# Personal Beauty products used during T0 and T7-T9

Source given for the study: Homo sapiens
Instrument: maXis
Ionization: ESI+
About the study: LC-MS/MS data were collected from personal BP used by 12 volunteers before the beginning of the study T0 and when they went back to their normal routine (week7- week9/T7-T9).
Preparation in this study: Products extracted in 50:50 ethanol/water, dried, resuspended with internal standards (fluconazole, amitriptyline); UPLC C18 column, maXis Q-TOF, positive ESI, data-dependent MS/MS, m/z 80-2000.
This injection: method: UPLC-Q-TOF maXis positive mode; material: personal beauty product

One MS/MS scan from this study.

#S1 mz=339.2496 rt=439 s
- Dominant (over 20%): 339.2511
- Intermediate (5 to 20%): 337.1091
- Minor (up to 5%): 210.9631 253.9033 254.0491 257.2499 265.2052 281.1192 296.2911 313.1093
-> Best ion formula, uncertain: C18H36NaO4+. This ion alone may not settle the call.
